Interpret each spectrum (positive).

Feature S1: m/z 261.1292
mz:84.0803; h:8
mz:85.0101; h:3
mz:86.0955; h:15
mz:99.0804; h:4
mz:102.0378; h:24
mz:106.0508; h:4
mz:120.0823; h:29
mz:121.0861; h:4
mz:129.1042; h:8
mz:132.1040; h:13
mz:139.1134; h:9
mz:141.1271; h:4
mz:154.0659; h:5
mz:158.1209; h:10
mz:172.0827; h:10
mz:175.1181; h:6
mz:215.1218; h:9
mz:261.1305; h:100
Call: C11H21N2O3S+; most likely C11H20N2O3S as [M+H]+. No structure assigned. RT 155 s.
Assigned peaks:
261.1305: C11H21N2O3S+ (precursor)
215.1218: C10H19N2OS+ (loss of CH2O2)
141.1271: C9H17O+
139.1134: C9H15O+
132.1040: C6H14NO2+
129.1042: C6H13N2O+
120.0823: C8H10N+
106.0508: C3H8NO3+
102.0378: C4H8NS+
99.0804: C6H11O+
85.0101: C4H5S+
84.0803: C5H10N+

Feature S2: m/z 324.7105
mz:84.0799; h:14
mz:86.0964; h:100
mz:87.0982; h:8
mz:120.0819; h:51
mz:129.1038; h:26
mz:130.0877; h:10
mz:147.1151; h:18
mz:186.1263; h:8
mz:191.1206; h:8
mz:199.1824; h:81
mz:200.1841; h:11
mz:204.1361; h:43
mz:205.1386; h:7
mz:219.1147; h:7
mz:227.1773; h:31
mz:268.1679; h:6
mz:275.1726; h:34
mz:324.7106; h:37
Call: Low-mass fragments fit 120.0819 C8H10N+, 86.0964 C5H12N+, 84.0799 C5H10N+. Commonly read as 120.0819 (phenylalanine immonium), 86.0964 (leucine or isoleucine immonium), though other structures fit. Formula: undetermined. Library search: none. RT 156 s.

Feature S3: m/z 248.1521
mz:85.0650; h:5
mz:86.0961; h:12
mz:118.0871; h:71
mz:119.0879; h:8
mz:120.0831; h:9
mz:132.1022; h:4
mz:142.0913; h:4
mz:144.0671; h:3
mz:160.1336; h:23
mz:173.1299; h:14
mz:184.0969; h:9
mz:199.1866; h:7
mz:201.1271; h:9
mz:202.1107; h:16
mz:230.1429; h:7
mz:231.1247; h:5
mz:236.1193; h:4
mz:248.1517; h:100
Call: Tentative composition C11H22NO5+. RT 156 s.
Assigned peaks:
248.1517: C11H22NO5+ (precursor)
231.1247: C11H19O5+ (loss of NH3)
184.0969: C9H14NO3+ (loss of C2H8O2)
160.1336: C8H18NO2+ (loss of C3H4O3)
144.0671: C6H10NO3+
132.1022: C6H14NO2+
118.0871: C5H12NO2+
86.0961: C5H12N+
85.0650: C5H9O+

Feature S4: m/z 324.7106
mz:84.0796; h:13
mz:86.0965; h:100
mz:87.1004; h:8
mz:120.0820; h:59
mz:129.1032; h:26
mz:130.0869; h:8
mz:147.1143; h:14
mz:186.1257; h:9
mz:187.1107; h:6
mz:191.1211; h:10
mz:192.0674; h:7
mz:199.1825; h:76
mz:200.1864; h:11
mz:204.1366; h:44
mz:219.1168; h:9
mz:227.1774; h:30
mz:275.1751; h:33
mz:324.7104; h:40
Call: Low-mass fragments fit 120.0820 C8H10N+, 86.0965 C5H12N+. Commonly read as 120.0820 (phenylalanine immonium), 86.0965 (leucine or isoleucine immonium), though other structures fit. Formula: undetermined. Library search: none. RT 157 s.

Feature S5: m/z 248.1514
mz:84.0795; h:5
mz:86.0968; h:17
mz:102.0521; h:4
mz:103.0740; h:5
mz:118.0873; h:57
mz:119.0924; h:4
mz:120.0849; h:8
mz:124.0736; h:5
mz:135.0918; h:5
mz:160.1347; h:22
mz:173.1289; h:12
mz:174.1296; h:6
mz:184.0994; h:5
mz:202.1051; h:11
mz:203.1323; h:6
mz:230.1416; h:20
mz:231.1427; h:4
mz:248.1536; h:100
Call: Precursor loses H2O to 230.1416, C6H10O5 to 86.0968. Candidate ion formulas, none certain: C11H22NO5+ (39% of fragment height). Top candidate: [M+H]+ of C11H21NO5. Under C11H22NO5+: main product ions: 230.1416 C11H20NO4+, 184.0994 C9H14NO3+, 160.1347 C8H18NO2+, 118.0873 C5H12NO2+, 86.0968 C5H12N+. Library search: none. RT 157 s.

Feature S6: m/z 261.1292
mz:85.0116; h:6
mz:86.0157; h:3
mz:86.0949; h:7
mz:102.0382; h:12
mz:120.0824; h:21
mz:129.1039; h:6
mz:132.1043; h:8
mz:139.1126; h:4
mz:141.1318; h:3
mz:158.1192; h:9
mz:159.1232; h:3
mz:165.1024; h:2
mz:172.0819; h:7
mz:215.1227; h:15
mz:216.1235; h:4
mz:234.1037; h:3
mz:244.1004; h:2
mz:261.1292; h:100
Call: Tentative composition C11H21N2O3S+. RT 157 s.
Candidates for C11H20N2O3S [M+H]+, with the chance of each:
CCC(C)C(NC(=O)C1CSC(C)N1)C(=O)O: 0.06
CC(C)CC(NC(=O)C1CNCCS1)C(=O)O (in silico): 0.03
3-methyl-2-(thiomorpholine-3-carbonylamino)pentanoic acid, CCC(C)C(NC(=O)C1CSCCN1)C(=O)O: 0.03
other: 0.88
Assigned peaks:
261.1292: C11H21N2O3S+ (precursor)
244.1004: C11H18NO3S+ (loss of NH3)
215.1227: C10H19N2OS+ (loss of CH2O2)
165.1024: C9H13N2O+ (loss of C2H8O2S)
158.1192: C8H16NO2+
139.1126: C9H15O+
129.1039: C6H13N2O+
120.0824: C8H10N+
102.0382: C4H8NS+
85.0116: C4H5S+

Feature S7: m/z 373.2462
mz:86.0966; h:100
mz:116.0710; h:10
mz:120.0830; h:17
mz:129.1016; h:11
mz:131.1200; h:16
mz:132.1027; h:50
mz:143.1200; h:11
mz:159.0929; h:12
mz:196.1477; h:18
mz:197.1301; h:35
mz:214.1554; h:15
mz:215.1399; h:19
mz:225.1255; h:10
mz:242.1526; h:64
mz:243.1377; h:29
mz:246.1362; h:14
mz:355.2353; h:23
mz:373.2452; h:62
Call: [M+H]+ of C17H32N4O5; a weak lead is Gln-Leu-Ile, CCC(C)C(NC(=O)C(CC(C)C)NC(=O)C(N)CCC(N)=O)C(=O)O or something close to it. RT 158 s.
Assigned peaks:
373.2452: C17H33N4O5+ (precursor)
355.2353: C17H31N4O4+ (loss of H2O)
246.1362: C11H20NO5+
242.1526: C11H20N3O3+
225.1255: C11H17N2O3+
215.1399: C10H19N2O3+
214.1554: C10H20N3O2+
197.1301: C10H17N2O2+
159.0929: C10H11N2+
143.1200: C7H15N2O+
132.1027: C6H14NO2+
131.1200: C6H15N2O+
116.0710: C5H10NO2+
86.0966: C5H12N+

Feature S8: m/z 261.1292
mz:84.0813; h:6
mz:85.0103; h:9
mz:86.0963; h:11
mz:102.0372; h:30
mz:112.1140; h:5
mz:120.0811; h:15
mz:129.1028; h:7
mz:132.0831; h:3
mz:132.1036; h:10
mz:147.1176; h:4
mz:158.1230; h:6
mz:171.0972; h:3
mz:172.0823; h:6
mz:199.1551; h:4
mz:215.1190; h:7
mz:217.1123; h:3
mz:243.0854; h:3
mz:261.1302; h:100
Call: C11H21N2O3S+; most likely C11H20N2O3S as [M+H]+. No structure assigned. Class: Carboxylic acids and derivatives. A better scan would help confirm this. RT 158 s.
Assigned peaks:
261.1302: C11H21N2O3S+ (precursor)
171.0972: C8H15N2S+ (loss of C3H6O3)
132.1036: C6H14NO2+
129.1028: C6H13N2O+
120.0811: C8H10N+
112.1140: C7H14N+
102.0372: C4H8NS+
86.0963: C5H12N+
85.0103: C4H5S+
84.0813: C5H10N+

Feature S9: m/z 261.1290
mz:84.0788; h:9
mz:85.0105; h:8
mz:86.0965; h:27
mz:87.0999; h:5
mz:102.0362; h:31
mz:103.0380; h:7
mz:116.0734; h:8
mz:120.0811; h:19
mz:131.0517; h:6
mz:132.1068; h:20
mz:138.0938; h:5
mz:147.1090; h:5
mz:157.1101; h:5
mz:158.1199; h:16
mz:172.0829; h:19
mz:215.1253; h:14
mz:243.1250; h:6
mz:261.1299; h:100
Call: Tentative composition C11H21N2O3S+. A better scan would help confirm this. RT 160 s.

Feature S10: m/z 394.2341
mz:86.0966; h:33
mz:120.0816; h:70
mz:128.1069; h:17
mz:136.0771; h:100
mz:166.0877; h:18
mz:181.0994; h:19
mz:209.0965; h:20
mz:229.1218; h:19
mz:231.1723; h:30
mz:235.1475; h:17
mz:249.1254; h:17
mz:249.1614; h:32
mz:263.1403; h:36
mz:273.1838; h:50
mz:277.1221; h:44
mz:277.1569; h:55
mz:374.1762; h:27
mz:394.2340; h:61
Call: [M+H]+ of C20H31N3O5; a weak lead is Tyr-Val-Ile, CCC(C)C(NC(=O)C(NC(=O)C(N)Cc1ccc(O)cc1)C(C)C)C(=O)O or something close to it. RT 160 s.
Assigned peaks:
394.2340: C20H32N3O5+ (precursor)
277.1569: C15H21N2O3+
277.1221: C14H17N2O4+
273.1838: C13H25N2O4+
263.1403: C14H19N2O3+
249.1614: C14H21N2O2+
249.1254: C13H17N2O3+
235.1475: C13H19N2O2+
231.1723: C11H23N2O3+
209.0965: C15H13O+
181.0994: C9H13N2O2+
166.0877: C9H12NO2+
136.0771: C8H10NO+
128.1069: C7H14NO+
120.0816: C8H10N+
86.0966: C5H12N+

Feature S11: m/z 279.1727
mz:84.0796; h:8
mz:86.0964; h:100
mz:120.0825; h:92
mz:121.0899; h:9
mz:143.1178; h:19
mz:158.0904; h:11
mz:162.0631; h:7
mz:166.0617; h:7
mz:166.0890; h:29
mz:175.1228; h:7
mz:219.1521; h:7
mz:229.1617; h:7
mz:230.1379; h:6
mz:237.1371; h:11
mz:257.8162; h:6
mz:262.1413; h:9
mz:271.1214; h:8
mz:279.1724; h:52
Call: [M+H]+ of C15H22N2O3; a weak lead is H-Leu-Phe-OH, CC(C)CC(N)C(=O)NC(Cc1ccccc1)C(=O)O or something close to it. RT 163 s.
Candidates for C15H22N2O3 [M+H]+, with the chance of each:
H-Leu-Phe-OH, CC(C)CC(N)C(=O)NC(Cc1ccccc1)C(=O)O: 0.36
H-Ile-Phe, CCC(C)C(N)C(=O)NC(Cc1ccccc1)C(=O)O: 0.05
other: 0.59
Assigned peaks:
279.1724: C15H23N2O3+ (precursor)
219.1521: C13H19N2O+ (loss of C2H4O2)
175.1228: C11H15N2+
143.1178: C7H15N2O+
120.0825: C8H10N+
86.0964: C5H12N+

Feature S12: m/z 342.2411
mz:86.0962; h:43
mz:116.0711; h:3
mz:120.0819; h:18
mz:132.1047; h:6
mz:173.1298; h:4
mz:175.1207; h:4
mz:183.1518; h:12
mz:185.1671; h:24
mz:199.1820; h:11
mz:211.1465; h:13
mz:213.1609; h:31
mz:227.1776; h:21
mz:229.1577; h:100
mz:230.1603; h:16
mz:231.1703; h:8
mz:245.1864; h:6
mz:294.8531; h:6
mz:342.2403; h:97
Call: [M+H]+ of C17H31N3O4; a weak lead is diprotin A, CCC(C)C(N)C(=O)N1CCCC1C(=O)NC(C(=O)O)C(C)CC or something close to it. Class: Carboxylic acids and derivatives. RT 163 s.
Candidates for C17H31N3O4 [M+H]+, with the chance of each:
diprotin A, CCC(C)C(N)C(=O)N1CCCC1C(=O)NC(C(=O)O)C(C)CC: 0.16
other: 0.84
Assigned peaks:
342.2403: C17H32N3O4+ (precursor)
245.1864: C12H25N2O3+ (loss of C5H7NO)
231.1703: C11H23N2O3+
229.1577: C11H21N2O3+
227.1776: C12H23N2O2+
213.1609: C11H21N2O2+
211.1465: C11H19N2O2+
199.1820: C11H23N2O+
185.1671: C10H21N2O+
183.1518: C10H19N2O+
173.1298: C8H17N2O2+
120.0819: C8H10N+
86.0962: C5H12N+

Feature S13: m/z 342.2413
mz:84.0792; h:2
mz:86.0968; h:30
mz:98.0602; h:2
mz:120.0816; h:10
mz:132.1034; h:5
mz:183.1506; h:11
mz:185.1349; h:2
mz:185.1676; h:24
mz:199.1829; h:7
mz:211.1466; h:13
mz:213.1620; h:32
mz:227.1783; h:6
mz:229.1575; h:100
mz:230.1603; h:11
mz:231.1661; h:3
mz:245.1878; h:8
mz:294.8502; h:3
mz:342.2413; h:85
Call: [M+H]+ of C17H31N3O4; a weak lead is diprotin A, CCC(C)C(N)C(=O)N1CCCC1C(=O)NC(C(=O)O)C(C)CC or something close to it. Class: Carboxylic acids and derivatives. RT 164 s.
Candidates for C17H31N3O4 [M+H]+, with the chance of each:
diprotin A, CCC(C)C(N)C(=O)N1CCCC1C(=O)NC(C(=O)O)C(C)CC: 0.16
other: 0.84
Assigned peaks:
342.2413: C17H32N3O4+ (precursor)
245.1878: C12H25N2O3+ (loss of C5H7NO)
229.1575: C11H21N2O3+
227.1783: C12H23N2O2+
213.1620: C11H21N2O2+
211.1466: C11H19N2O2+
199.1829: C11H23N2O+
185.1676: C10H21N2O+
183.1506: C10H19N2O+
132.1034: C6H14NO2+
120.0816: C8H10N+
86.0968: C5H12N+

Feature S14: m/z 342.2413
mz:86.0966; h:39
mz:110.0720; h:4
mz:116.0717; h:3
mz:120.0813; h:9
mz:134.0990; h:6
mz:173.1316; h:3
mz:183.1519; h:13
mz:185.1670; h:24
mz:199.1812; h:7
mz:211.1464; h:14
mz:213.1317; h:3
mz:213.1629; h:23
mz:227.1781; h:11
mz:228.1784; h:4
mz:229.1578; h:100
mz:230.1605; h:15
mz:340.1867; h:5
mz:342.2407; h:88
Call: [M+H]+ of C17H31N3O4; a weak lead is diprotin A, CCC(C)C(N)C(=O)N1CCCC1C(=O)NC(C(=O)O)C(C)CC or something close to it. Class: Carboxylic acids and derivatives. RT 165 s.
Candidates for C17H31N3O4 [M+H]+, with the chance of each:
diprotin A, CCC(C)C(N)C(=O)N1CCCC1C(=O)NC(C(=O)O)C(C)CC: 0.16
other: 0.84
Assigned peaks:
342.2407: C17H32N3O4+ (precursor)
229.1578: C11H21N2O3+
227.1781: C12H23N2O2+
213.1629: C11H21N2O2+
211.1464: C11H19N2O2+
199.1812: C11H23N2O+
185.1670: C10H21N2O+
183.1519: C10H19N2O+
120.0813: C8H10N+
86.0966: C5H12N+

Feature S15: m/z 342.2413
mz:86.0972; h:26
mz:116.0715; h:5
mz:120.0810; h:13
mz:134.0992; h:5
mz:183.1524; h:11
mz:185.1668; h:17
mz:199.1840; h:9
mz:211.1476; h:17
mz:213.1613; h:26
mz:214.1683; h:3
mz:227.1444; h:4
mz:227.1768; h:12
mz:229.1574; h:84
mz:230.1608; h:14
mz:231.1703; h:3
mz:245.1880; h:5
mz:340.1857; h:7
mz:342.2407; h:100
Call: [M+H]+ of C17H31N3O4; a weak lead is diprotin A, CCC(C)C(N)C(=O)N1CCCC1C(=O)NC(C(=O)O)C(C)CC or something close to it. Class: Carboxylic acids and derivatives. RT 167 s.
Candidates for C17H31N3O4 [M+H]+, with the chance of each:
diprotin A, CCC(C)C(N)C(=O)N1CCCC1C(=O)NC(C(=O)O)C(C)CC: 0.16
other: 0.84
Assigned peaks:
342.2407: C17H32N3O4+ (precursor)
245.1880: C12H25N2O3+ (loss of C5H7NO)
229.1574: C11H21N2O3+
227.1768: C12H23N2O2+
227.1444: C16H19O+
213.1613: C11H21N2O2+
185.1668: C10H21N2O+
120.0810: C8H10N+
116.0715: C5H10NO2+
86.0972: C5H12N+

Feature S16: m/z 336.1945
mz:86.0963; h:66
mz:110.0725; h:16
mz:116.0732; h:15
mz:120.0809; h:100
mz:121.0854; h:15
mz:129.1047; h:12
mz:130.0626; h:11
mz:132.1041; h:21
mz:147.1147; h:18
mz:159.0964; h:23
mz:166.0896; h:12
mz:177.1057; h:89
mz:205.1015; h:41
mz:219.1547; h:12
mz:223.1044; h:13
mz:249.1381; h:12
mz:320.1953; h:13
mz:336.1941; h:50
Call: C17H26N3O4+; most likely C17H25N3O4 as [M+H]+. No structure assigned. RT 168 s.
Candidates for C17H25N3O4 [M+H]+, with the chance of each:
Gly-Phe-Leu, CC(C)CC(NC(=O)C(Cc1ccccc1)NC(=O)CN)C(=O)O: 0.19
Gly-Phe-Ile, CCC(C)C(NC(=O)C(Cc1ccccc1)NC(=O)CN)C(=O)O: 0.09
other: 0.72
Assigned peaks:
336.1941: C17H26N3O4+ (precursor)
205.1015: C16H13+
147.1147: C6H15N2O2+
132.1041: C6H14NO2+
130.0626: C4H8N3O2+
120.0809: C8H10N+
110.0725: C5H8N3+
86.0963: C5H12N+

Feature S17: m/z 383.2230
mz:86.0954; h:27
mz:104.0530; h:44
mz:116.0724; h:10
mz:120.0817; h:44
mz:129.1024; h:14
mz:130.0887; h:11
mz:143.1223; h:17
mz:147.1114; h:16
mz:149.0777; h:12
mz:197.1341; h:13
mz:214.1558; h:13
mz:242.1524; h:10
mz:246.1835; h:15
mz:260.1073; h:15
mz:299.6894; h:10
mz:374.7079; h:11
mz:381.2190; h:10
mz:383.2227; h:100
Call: Low-mass fragments fit 120.0817 C8H10N+, 116.0724 C5H10NO2+. Commonly read as 120.0817 (phenylalanine immonium), though other structures fit. Formula: undetermined. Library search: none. RT 169 s.

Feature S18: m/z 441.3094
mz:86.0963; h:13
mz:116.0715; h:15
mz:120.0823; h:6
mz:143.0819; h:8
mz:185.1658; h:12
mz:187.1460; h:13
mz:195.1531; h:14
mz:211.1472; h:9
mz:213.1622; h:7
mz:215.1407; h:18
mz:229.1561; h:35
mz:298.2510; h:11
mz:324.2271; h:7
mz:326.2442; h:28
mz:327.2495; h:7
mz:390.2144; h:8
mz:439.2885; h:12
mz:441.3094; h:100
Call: C22H41N4O5+; most likely C22H40N4O5 as [M+H]+. No structure assigned. RT 171 s.
Assigned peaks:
441.3094: C22H41N4O5+ (precursor)
326.2442: C17H32N3O3+
298.2510: C16H32N3O2+
229.1561: C11H21N2O3+
215.1407: C10H19N2O3+
213.1622: C11H21N2O2+
211.1472: C11H19N2O2+
187.1460: C9H19N2O2+
185.1658: C10H21N2O+
143.0819: C6H11N2O2+
120.0823: C8H10N+
116.0715: C5H10NO2+
86.0963: C5H12N+

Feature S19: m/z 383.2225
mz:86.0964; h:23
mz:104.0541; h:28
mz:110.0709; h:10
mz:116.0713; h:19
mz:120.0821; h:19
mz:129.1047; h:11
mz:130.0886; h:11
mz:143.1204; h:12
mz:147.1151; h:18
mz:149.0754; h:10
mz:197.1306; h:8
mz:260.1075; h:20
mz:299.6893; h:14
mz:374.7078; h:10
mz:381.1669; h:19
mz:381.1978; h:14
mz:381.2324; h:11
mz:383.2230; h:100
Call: Low-mass fragments fit 120.0821 C8H10N+, 116.0713 C5H10NO2+, 86.0964 C5H12N+. Commonly read as 120.0821 (phenylalanine immonium), 86.0964 (leucine or isoleucine immonium), though other structures fit. Formula: undetermined. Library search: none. RT 171 s.

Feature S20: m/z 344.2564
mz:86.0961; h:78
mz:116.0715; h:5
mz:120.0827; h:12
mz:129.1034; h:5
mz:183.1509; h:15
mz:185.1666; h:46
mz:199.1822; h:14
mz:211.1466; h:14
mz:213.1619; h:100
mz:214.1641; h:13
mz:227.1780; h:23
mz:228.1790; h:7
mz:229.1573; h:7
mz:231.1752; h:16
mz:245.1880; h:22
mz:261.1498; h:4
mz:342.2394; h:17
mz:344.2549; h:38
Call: [M+H]+ of C17H33N3O4; a weak lead is Ile-Val-Leu, CCC(C)C(N)C(=O)NC(C(=O)NC(CC(C)C)C(=O)O)C(C)C or something close to it. Class: Polypeptides. RT 172 s.
Assigned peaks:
344.2549: C17H34N3O4+ (precursor)
245.1880: C12H25N2O3+ (loss of C5H9NO)
231.1752: C16H23O+
229.1573: C11H21N2O3+
227.1780: C12H23N2O2+
213.1619: C11H21N2O2+
211.1466: C11H19N2O2+
199.1822: C11H23N2O+
185.1666: C10H21N2O+
183.1509: C10H19N2O+
129.1034: C6H13N2O+
120.0827: C8H10N+
116.0715: C5H10NO2+
86.0961: C5H12N+

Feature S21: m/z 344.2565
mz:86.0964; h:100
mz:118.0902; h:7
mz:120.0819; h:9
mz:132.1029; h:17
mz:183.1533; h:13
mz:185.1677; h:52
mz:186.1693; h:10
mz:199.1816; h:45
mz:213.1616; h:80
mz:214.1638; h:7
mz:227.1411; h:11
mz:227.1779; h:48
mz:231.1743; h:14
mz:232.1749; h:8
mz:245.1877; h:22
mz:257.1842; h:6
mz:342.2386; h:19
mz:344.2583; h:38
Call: [M+H]+ of C17H33N3O4; a weak lead is Ile-Val-Leu, CCC(C)C(N)C(=O)NC(C(=O)NC(CC(C)C)C(=O)O)C(C)C or something close to it. Class: Polypeptides. RT 173 s.
Assigned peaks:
344.2583: C17H34N3O4+ (precursor)
245.1877: C12H25N2O3+ (loss of C5H9NO)
227.1779: C12H23N2O2+
227.1411: C11H19N2O3+
213.1616: C11H21N2O2+
199.1816: C11H23N2O+
185.1677: C10H21N2O+
132.1029: C6H14NO2+
120.0819: C8H10N+
86.0964: C5H12N+

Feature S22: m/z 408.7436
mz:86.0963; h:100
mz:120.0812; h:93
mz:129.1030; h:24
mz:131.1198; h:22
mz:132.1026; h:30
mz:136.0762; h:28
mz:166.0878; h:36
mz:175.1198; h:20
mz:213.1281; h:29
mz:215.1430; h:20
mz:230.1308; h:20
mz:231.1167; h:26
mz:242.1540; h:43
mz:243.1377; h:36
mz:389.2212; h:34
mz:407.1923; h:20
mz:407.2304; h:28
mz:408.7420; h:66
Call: Low-mass fragments fit 131.1198 C6H15N2O+, 86.0963 C5H12N+. Commonly read as 86.0963 (leucine or isoleucine immonium), though other structures fit. Formula: undetermined. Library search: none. RT 173 s.

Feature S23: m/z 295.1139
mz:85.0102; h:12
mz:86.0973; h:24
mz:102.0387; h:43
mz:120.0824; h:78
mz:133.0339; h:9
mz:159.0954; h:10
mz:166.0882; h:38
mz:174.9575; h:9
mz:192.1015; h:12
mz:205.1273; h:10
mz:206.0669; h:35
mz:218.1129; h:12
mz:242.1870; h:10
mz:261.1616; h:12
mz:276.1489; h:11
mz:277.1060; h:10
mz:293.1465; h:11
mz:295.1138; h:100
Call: C14H19N2O3S+; most likely C14H18N2O3S as [M+H]+. No structure assigned. A better scan would help confirm this. RT 176 s.
Assigned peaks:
295.1138: C14H19N2O3S+ (precursor)
192.1015: C11H14NO2+
166.0882: C9H12NO2+
159.0954: C7H15N2S+
133.0339: C5H9O2S+
120.0824: C8H10N+
102.0387: C4H8NS+
86.0973: C5H12N+
85.0102: C4H5S+

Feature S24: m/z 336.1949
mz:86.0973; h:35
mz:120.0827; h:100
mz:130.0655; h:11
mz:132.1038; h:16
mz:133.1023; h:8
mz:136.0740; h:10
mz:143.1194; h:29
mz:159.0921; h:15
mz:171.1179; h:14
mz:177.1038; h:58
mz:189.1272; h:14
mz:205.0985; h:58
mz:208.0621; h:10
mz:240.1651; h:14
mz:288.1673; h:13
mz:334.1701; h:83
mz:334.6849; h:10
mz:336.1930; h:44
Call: Tentative composition C17H26N3O4+. RT 176 s.
Candidates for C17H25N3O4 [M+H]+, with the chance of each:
Phe-Gly-Leu, CC(C)CC(NC(=O)CNC(=O)C(N)Cc1ccccc1)C(=O)O: 0.21
Leu-Gly-Phe, CC(C)CC(N)C(=O)NCC(=O)NC(Cc1ccccc1)C(=O)O: 0.07
Gly-Leu-Phe, CC(C)CC(NC(=O)CN)C(=O)NC(Cc1ccccc1)C(=O)O: 0.06
Phe-Gly-Ile, CCC(C)C(NC(=O)CNC(=O)C(N)Cc1ccccc1)C(=O)O: 0.04
Gly-Phe-Leu, CC(C)CC(NC(=O)C(Cc1ccccc1)NC(=O)CN)C(=O)O: 0.03
other: 0.59
Assigned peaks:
336.1930: C17H26N3O4+ (precursor)
208.0621: C10H10NO4+
205.0985: C11H13N2O2+
177.1038: C10H13N2O+
171.1179: C13H15+
159.0921: C10H11N2+
143.1194: C7H15N2O+
133.1023: C10H13+
132.1038: C6H14NO2+
130.0655: C9H8N+
120.0827: C8H10N+
86.0973: C5H12N+

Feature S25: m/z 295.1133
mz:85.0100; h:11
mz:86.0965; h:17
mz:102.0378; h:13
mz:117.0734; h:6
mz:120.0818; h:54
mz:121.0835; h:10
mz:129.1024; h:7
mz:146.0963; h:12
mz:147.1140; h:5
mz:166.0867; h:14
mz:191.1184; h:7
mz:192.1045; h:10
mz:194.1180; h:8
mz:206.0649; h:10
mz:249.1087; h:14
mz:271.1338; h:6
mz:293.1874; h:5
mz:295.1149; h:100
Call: Tentative composition C14H19N2O3S+. RT 177 s.
Assigned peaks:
295.1149: C14H19N2O3S+ (precursor)
249.1087: C13H17N2OS+ (loss of CH2O2)
206.0649: C11H12NOS+ (loss of C3H7NO2)
194.1180: C11H16NO2+
192.1045: C11H14NO2+
191.1184: C11H15N2O+
166.0867: C9H12NO2+
147.1140: C6H15N2O2+
146.0963: C10H12N+
129.1024: C6H13N2O+
120.0818: C8H10N+
117.0734: C6H13S+
102.0378: C4H8NS+
86.0965: C5H12N+
85.0100: C4H5S+

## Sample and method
Organism or sample type: Mus musculus
Mass spectrometer: maXis
Strain: C57Bl/6
Genotype: Cd8a knockout
Material: feces
Health: NASH, HCC, CD8KO
Time: 11 months
Method: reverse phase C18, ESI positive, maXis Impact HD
Extract: ethanol-water (9:1)
Treatment: high-fat diet
Antibiotics: none
Study: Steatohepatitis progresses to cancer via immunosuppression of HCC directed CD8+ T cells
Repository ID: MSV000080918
